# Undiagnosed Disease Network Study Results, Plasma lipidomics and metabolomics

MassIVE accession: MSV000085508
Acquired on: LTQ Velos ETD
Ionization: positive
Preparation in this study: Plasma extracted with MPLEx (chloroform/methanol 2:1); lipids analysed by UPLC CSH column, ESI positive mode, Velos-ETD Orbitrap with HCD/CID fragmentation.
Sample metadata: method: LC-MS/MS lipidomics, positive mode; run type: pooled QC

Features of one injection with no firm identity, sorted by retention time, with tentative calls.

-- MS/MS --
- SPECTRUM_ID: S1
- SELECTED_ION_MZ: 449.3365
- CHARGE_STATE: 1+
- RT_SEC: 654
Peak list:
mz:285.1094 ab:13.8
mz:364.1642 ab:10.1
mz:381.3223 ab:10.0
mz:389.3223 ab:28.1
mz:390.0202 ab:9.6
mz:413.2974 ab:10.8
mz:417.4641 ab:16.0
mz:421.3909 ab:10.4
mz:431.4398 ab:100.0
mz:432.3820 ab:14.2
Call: Best ion formula, uncertain: C26H45N2O4+. A better scan would help confirm this. Much of the strong signal is not assigned to this ion.

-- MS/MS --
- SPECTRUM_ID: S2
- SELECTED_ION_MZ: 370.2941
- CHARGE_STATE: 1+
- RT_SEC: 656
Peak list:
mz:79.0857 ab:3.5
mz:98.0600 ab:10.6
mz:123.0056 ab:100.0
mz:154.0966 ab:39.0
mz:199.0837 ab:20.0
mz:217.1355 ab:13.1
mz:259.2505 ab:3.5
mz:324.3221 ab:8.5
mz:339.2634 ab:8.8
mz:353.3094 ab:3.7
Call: Best ion formula, uncertain: C21H40NO4+. A better scan would help confirm this. Much of the strong signal is not assigned to this ion.

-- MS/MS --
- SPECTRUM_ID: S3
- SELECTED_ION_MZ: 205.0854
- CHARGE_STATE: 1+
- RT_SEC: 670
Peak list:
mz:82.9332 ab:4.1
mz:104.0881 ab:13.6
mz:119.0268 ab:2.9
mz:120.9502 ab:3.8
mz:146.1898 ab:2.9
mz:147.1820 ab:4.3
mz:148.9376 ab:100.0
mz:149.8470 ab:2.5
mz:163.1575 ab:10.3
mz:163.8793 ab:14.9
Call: Best ion formula, uncertain: C12H13O3+. A better scan would help confirm this. Much of the strong signal is not assigned to this ion.

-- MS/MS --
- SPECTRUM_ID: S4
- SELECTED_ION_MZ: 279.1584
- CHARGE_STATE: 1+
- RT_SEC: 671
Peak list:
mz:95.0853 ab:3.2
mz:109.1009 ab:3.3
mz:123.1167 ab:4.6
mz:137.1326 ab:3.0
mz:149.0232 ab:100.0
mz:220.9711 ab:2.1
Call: [M+H]+ of C16H22O4; a weak lead is Dibutyl phthalate, CCCCOC(=O)c1ccccc1C(=O)OCCCC or something close to it. Class: Benzene and substituted derivatives.
Annotated peaks: 149.0232 C8H5O3+ | 123.1167 C9H15+
Possible structures for C16H22O4 [M+H]+ (probability): Dibutyl phthalate, CCCCOC(=O)c1ccccc1C(=O)OCCCC: 0.52 | Diisobutyl phthalate, CC(C)COC(=O)c1ccccc1C(=O)OCC(C)C: 0.07 | MEHP, CCCCC(CC)COC(=O)c1ccccc1C(=O)O: 0.05 | none of these: 0.36

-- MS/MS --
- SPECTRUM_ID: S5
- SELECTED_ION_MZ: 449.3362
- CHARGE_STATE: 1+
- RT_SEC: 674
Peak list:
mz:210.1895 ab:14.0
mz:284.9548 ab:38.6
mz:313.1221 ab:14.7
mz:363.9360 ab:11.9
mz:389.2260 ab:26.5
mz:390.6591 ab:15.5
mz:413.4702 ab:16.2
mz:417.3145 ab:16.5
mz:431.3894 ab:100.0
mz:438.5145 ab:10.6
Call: Best ion formula, uncertain: C26H45N2O4+. A better scan would help confirm this. Much of the strong signal is not assigned to this ion.

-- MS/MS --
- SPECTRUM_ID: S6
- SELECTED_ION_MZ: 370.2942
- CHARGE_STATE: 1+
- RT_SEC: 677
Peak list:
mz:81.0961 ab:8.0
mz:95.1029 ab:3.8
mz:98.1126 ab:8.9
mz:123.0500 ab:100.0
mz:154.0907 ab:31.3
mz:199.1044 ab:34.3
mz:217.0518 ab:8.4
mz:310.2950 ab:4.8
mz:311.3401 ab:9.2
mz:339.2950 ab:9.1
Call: Best ion formula, uncertain: C21H40NO4+. A better scan would help confirm this. Much of the strong signal is not assigned to this ion.

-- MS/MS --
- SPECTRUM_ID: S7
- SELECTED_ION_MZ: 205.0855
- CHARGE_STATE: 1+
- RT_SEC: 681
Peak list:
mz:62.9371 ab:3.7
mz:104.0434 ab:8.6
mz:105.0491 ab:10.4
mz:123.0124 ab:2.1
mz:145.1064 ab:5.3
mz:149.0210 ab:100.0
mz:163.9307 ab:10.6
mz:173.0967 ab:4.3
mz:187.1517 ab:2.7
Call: Best ion formula, uncertain: C12H13O3+. A better scan would help confirm this. Much of the strong signal is not assigned to this ion.

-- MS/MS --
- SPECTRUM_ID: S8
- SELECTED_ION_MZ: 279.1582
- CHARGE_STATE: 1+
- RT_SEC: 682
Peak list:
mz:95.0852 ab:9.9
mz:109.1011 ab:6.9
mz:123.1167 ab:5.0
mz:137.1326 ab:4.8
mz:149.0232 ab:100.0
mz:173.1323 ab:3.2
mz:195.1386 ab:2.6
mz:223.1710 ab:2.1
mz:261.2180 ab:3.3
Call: [M+H]+ of C16H22O4; a weak lead is Dibutyl phthalate, CCCCOC(=O)c1ccccc1C(=O)OCCCC or something close to it. Class: Benzene and substituted derivatives.
Annotated peaks: 149.0232 C8H5O3+ | 137.1326 C10H17+ | 123.1167 C9H15+ | 109.1011 C8H13+ | 95.0852 C7H11+
Possible structures for C16H22O4 [M+H]+ (probability): Dibutyl phthalate, CCCCOC(=O)c1ccccc1C(=O)OCCCC: 0.51 | Diisobutyl phthalate, CC(C)COC(=O)c1ccccc1C(=O)OCC(C)C: 0.07 | MEHP, CCCCC(CC)COC(=O)c1ccccc1C(=O)O: 0.05 | none of these: 0.37

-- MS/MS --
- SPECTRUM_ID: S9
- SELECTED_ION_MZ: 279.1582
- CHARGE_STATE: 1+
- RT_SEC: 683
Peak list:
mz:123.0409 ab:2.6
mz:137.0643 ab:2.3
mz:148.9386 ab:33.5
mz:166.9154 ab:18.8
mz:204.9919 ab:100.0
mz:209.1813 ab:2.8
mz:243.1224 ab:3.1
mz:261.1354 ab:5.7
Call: The ion is C16H23O4+. A better scan would help confirm this. Much of the strong signal is not assigned to this ion.

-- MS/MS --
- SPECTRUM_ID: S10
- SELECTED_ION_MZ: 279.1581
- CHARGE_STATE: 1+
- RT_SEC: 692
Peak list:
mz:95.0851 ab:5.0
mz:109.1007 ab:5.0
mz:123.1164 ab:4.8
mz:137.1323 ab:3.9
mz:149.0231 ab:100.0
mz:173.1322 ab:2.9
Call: [M+H]+ of C16H22O4; a weak lead is Dibutyl phthalate, CCCCOC(=O)c1ccccc1C(=O)OCCCC or something close to it. Class: Benzene and substituted derivatives.
Annotated peaks: 149.0231 C8H5O3+ | 123.1164 C9H15+ | 109.1007 C8H13+ | 95.0851 C7H11+
Possible structures for C16H22O4 [M+H]+ (probability): Dibutyl phthalate, CCCCOC(=O)c1ccccc1C(=O)OCCCC: 0.52 | Diisobutyl phthalate, CC(C)COC(=O)c1ccccc1C(=O)OCC(C)C: 0.07 | MEHP, CCCCC(CC)COC(=O)c1ccccc1C(=O)O: 0.05 | none of these: 0.36

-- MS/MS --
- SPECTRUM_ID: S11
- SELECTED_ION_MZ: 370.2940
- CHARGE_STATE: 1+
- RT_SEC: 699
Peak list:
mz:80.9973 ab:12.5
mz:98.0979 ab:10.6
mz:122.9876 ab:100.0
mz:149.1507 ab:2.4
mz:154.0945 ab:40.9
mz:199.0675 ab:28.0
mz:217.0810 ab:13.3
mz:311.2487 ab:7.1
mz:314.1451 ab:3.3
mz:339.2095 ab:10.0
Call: Best ion formula, uncertain: C21H40NO4+. A better scan would help confirm this. Much of the strong signal is not assigned to this ion.

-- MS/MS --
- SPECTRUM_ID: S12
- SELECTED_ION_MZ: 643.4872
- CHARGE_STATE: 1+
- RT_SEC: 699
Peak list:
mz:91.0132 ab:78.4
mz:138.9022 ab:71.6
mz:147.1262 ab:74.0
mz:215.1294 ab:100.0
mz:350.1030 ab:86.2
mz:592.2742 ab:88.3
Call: Best ion formula, uncertain: C35H67N2O8+. This ion alone may not settle the call.

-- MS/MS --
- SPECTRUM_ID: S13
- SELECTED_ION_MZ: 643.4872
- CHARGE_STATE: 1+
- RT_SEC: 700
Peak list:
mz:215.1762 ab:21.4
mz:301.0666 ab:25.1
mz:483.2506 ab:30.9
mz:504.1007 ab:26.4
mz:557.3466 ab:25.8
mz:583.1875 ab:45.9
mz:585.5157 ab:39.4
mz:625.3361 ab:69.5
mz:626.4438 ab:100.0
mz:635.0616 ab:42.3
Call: Best ion formula, uncertain: C35H67N2O8+. This ion alone may not settle the call.

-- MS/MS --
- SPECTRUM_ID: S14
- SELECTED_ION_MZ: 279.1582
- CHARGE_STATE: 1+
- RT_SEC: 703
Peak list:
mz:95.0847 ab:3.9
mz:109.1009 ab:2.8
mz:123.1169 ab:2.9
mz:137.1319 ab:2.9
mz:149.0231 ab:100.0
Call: [M+H]+ of C16H22O4; a weak lead is Dibutyl phthalate, CCCCOC(=O)c1ccccc1C(=O)OCCCC or something close to it. Class: Benzene and substituted derivatives.
Annotated peaks: 149.0231 C8H5O3+
Possible structures for C16H22O4 [M+H]+ (probability): Dibutyl phthalate, CCCCOC(=O)c1ccccc1C(=O)OCCCC: 0.52 | Diisobutyl phthalate, CC(C)COC(=O)c1ccccc1C(=O)OCC(C)C: 0.07 | MEHP, CCCCC(CC)COC(=O)c1ccccc1C(=O)O: 0.05 | none of these: 0.36

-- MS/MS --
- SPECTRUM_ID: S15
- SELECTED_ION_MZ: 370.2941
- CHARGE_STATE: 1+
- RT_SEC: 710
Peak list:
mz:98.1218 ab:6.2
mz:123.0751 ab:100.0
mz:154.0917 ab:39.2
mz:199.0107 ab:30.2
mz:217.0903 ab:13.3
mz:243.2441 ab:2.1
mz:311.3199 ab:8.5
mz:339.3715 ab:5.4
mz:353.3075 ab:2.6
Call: Best ion formula, uncertain: C21H40NO4+. A better scan would help confirm this. Much of the strong signal is not assigned to this ion.

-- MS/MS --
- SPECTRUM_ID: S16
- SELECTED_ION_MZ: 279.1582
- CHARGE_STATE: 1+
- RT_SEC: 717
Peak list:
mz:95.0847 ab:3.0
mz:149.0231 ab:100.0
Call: [M+H]+ of C16H22O4; a weak lead is Dibutyl phthalate, CCCCOC(=O)c1ccccc1C(=O)OCCCC or something close to it. Class: Benzene and substituted derivatives.
Annotated peaks: 149.0231 C8H5O3+
Possible structures for C16H22O4 [M+H]+ (probability): Dibutyl phthalate, CCCCOC(=O)c1ccccc1C(=O)OCCCC: 0.52 | Diisobutyl phthalate, CC(C)COC(=O)c1ccccc1C(=O)OCC(C)C: 0.07 | MEHP, CCCCC(CC)COC(=O)c1ccccc1C(=O)O: 0.05 | none of these: 0.36

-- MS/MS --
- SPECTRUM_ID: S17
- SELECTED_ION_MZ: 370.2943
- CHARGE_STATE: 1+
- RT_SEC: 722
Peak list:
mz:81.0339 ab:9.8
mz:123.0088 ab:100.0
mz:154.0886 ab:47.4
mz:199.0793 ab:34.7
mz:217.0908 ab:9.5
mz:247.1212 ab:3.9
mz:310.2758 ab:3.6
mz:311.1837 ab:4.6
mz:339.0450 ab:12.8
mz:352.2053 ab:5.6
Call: Best ion formula, uncertain: C21H40NO4+. A better scan would help confirm this.

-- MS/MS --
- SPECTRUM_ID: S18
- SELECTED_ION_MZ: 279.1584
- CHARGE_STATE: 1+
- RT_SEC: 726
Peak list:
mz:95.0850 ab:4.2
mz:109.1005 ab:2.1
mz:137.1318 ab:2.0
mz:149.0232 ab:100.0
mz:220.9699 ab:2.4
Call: [M+H]+ of C16H22O4; a weak lead is Dibutyl phthalate, CCCCOC(=O)c1ccccc1C(=O)OCCCC or something close to it. Class: Benzene and substituted derivatives.
Annotated peaks: 149.0232 C8H5O3+ | 95.0850 C7H11+
Possible structures for C16H22O4 [M+H]+ (probability): Dibutyl phthalate, CCCCOC(=O)c1ccccc1C(=O)OCCCC: 0.52 | Diisobutyl phthalate, CC(C)COC(=O)c1ccccc1C(=O)OCC(C)C: 0.07 | MEHP, CCCCC(CC)COC(=O)c1ccccc1C(=O)O: 0.05 | none of these: 0.36

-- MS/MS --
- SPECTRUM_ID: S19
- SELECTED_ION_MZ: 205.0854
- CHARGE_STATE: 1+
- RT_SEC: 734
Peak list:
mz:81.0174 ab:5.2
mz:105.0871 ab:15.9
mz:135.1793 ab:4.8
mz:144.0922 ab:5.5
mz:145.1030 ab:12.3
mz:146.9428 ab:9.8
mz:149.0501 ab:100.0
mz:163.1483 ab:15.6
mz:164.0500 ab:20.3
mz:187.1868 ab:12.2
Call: Best ion formula, uncertain: C12H13O3+. A better scan would help confirm this. Much of the strong signal is not assigned to this ion.

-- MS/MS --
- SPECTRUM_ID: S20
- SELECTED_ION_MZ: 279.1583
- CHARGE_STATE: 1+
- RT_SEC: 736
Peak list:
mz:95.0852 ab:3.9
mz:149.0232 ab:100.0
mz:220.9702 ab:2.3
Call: Ion C16H23O4+, likely [M+H]+ of C16H22O4; structure open. Class: Benzene and substituted derivatives.
Annotated peaks: 149.0232 C8H5O3+
Possible structures for C16H22O4 [M+H]+ (probability): Dibutyl phthalate, CCCCOC(=O)c1ccccc1C(=O)OCCCC: 0.30 | Diisobutyl phthalate, CC(C)COC(=O)c1ccccc1C(=O)OCC(C)C: 0.11 | MEHP, CCCCC(CC)COC(=O)c1ccccc1C(=O)O: 0.08 | Octyl hydrogen phthalate, CCCCCCCCOC(=O)c1ccccc1C(=O)O: 0.05 | none of these: 0.46

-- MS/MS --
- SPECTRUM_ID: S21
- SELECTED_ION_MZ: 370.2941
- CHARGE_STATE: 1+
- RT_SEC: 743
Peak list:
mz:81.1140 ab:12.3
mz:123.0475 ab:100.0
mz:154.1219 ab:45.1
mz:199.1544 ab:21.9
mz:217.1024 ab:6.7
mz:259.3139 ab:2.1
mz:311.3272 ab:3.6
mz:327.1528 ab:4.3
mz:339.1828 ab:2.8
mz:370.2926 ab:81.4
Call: Best ion formula, uncertain: C21H40NO4+. A better scan would help confirm this. Much of the strong signal is not assigned to this ion.

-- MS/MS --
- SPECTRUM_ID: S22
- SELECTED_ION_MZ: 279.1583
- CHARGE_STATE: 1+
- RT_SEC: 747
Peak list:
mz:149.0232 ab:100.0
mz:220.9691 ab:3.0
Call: Ion C16H23O4+, likely [M+H]+ of C16H22O4; structure open. Class: Benzene and substituted derivatives.
Annotated peaks: 149.0232 C8H5O3+
Possible structures for C16H22O4 [M+H]+ (probability): Dibutyl phthalate, CCCCOC(=O)c1ccccc1C(=O)OCCCC: 0.30 | Diisobutyl phthalate, CC(C)COC(=O)c1ccccc1C(=O)OCC(C)C: 0.08 | MEHP, CCCCC(CC)COC(=O)c1ccccc1C(=O)O: 0.05 | Octyl hydrogen phthalate, CCCCCCCCOC(=O)c1ccccc1C(=O)O: 0.05 | none of these: 0.52

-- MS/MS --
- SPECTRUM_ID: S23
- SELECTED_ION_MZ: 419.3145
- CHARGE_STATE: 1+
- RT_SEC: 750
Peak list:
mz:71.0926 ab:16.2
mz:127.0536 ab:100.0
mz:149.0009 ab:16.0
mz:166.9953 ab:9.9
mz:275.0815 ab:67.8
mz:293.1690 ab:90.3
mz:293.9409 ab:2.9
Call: Best ion formula, uncertain: C26H43O4+. A better scan would help confirm this. Much of the strong signal is not assigned to this ion.

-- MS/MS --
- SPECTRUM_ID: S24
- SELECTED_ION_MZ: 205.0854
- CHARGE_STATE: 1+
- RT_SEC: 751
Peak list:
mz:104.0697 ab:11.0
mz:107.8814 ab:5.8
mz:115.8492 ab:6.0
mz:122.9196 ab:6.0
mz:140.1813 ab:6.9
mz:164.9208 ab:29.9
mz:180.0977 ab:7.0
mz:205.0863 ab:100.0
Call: Best ion formula, uncertain: C12H13O3+. A better scan would help confirm this.

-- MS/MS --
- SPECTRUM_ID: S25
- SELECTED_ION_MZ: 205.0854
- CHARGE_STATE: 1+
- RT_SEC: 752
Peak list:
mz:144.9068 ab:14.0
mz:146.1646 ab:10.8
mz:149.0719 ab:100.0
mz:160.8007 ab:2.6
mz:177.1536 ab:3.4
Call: Best ion formula, uncertain: C12H13O3+. A better scan would help confirm this. Much of the strong signal is not assigned to this ion.

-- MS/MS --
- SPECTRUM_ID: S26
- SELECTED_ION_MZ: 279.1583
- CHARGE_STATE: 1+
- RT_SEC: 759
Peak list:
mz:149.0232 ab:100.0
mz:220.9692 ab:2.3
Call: Ion C16H23O4+, likely [M+H]+ of C16H22O4; structure open. Class: Benzene and substituted derivatives.
Annotated peaks: 149.0232 C8H5O3+
Possible structures for C16H22O4 [M+H]+ (probability): Diisobutyl phthalate, CC(C)COC(=O)c1ccccc1C(=O)OCC(C)C: 0.29 | Dibutyl phthalate, CCCCOC(=O)c1ccccc1C(=O)OCCCC: 0.08 | Octyl hydrogen phthalate, CCCCCCCCOC(=O)c1ccccc1C(=O)O: 0.06 | none of these: 0.57

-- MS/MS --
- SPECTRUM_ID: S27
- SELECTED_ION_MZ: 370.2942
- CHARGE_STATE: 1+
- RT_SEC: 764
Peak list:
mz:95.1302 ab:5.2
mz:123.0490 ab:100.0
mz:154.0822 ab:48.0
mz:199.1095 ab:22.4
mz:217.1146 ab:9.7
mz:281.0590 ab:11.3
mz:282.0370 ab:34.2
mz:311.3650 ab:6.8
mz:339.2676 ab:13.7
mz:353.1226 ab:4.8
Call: Best ion formula, uncertain: C21H40NO4+. Much of the strong signal is not assigned to this ion.

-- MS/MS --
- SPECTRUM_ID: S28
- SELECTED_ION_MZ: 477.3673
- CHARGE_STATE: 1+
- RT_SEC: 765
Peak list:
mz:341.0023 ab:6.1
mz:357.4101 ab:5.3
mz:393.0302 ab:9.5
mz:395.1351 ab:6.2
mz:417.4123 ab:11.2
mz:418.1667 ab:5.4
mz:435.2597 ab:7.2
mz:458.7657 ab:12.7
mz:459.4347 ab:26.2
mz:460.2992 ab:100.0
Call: Best ion formula, uncertain: C28H49N2O4+. A better scan would help confirm this. Much of the strong signal is not assigned to this ion.

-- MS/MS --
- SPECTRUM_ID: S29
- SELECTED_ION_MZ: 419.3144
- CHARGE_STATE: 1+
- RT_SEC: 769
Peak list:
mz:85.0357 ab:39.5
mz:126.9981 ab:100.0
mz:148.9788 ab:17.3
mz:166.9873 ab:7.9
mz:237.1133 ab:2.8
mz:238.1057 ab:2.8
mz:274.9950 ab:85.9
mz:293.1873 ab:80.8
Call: The ion is C26H43O4+. A better scan would help confirm this. Much of the strong signal is not assigned to this ion.

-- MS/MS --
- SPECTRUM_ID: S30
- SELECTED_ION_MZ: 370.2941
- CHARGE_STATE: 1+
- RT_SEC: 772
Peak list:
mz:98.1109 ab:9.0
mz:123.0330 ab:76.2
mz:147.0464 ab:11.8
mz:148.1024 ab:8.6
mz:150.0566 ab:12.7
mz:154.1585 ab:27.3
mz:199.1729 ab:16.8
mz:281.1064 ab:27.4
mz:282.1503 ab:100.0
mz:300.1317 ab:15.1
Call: The ion is C21H40NO4+. A better scan would help confirm this. Much of the strong signal is not assigned to this ion.
